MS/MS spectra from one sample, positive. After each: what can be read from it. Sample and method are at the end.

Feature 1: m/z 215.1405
116.0704,100.0 C5H10NO2+ loss of C5H9NO
126.0954,7.4
155.0349,6.9
161.0193,7.2
176.0798,7.4
188.0920,7.4
197.0331,9.6
197.1313,7.4
206.0482,7.2
215.1371,79.0 C10H19N2O3+ precursor
-> Ion C10H19N2O3+, likely [M+H]+ of C10H18N2O3; structure open. Likely class: Carboxylic acids and derivatives. A better scan would help confirm this. Confidence 0.82. tR 0.7 min.

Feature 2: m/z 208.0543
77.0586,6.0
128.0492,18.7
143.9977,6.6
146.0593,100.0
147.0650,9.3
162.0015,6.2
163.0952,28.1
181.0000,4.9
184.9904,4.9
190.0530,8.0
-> Candidate ion formulas, none certain: C9H10N3OS+ (score 0.54, explains 41%). If right, neutral C9H9N3OS, [M+H]+. If C9H10N3OS+: fragments: 146.0593 C9H8NO+, 128.0492 C9H6N+. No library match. tR 1.0 min.

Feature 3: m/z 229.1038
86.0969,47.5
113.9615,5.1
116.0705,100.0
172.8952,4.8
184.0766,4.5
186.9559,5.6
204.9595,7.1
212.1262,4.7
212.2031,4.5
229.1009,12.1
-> No formula scored well. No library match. tR 1.9 min.

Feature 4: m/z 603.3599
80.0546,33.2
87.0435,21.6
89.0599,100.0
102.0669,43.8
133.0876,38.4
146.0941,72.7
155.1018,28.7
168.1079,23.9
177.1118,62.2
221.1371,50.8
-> Low-mass fragments fit 89.0599 C4H9O2+, 87.0435 C4H7O2+. Often a marker: 89.0599 (polyethylene glycol unit); isomers are possible. No formula scored well. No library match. tR 4.1 min.

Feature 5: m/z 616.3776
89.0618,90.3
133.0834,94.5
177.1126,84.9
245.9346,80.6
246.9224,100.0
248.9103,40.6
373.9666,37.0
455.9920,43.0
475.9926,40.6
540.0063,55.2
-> No formula scored well. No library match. tR 4.1 min.

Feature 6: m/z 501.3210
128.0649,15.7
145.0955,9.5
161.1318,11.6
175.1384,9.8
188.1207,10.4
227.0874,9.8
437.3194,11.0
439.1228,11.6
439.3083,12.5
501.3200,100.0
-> Ion formula C30H45O6+; adduct and structure open. A better scan would help confirm this. tR 4.5 min.

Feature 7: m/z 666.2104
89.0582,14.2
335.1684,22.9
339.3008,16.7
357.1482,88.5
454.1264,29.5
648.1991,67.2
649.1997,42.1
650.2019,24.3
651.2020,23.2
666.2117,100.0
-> Neutral losses: H2O to 648.1991. No formula scored well. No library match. tR 5.2 min.

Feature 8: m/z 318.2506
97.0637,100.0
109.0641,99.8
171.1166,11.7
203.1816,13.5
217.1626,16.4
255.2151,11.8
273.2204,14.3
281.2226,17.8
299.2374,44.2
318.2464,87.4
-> Ion formula probably C21H33O2+. What was isolated is the M+1 isotope of that ion. Confidence 0.84. tR 5.2 min.

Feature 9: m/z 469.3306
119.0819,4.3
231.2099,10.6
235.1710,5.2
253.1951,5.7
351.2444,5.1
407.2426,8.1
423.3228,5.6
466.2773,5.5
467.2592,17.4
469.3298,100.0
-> Ion formula C30H45O4+; adduct and structure open. tR 6.5 min.

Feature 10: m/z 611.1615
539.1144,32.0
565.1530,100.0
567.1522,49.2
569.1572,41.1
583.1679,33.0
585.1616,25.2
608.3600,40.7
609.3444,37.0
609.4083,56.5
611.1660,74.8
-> Neutral losses: CO to 583.1679, CH2O2 to 565.1530. No formula scored well. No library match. tR 6.7 min.

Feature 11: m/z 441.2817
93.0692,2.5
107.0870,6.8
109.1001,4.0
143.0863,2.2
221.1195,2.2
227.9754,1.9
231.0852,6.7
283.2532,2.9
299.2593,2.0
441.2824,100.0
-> Low-mass fragments fit 109.1001 C8H13+, 93.0692 C7H9+. No formula scored well. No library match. tR 6.9 min.

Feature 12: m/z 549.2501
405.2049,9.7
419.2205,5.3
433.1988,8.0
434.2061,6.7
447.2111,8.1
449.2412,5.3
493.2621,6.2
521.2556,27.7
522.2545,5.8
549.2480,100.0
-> Neutral losses: CO to 521.2556. No formula scored well. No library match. tR 7.0 min.

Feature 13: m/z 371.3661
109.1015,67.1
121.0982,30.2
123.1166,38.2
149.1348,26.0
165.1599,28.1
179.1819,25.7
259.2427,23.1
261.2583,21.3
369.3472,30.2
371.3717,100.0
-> Low-mass fragments fit 123.1166 C9H15+, 109.1015 C8H13+. No formula scored well. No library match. tR 9.6 min.

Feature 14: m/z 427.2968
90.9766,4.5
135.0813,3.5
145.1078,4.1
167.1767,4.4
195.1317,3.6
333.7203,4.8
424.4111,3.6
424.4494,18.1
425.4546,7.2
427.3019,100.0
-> Low-mass fragments fit 145.1078 C5H13N4O+. No formula scored well. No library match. tR 9.9 min.

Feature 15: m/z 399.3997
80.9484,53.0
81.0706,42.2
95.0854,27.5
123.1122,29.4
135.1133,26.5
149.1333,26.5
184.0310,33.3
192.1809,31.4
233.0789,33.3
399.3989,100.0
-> Ion formula probably C29H51+. A better scan would help confirm this. tR 10.2 min.

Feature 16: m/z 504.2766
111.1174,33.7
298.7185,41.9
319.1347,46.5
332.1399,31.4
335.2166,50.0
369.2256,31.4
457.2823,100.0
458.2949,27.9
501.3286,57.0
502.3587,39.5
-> Low-mass fragments fit 111.1174 C8H15+. No formula scored well. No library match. tR 10.2 min.

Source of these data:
Source: Homo sapiens
Instrument: maXis impact HD
Method: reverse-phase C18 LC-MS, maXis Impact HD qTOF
Extract: 90% ethanol-water
Material: stool (fecal swab)
Title: American Gut Phase 1 - Metabolomics
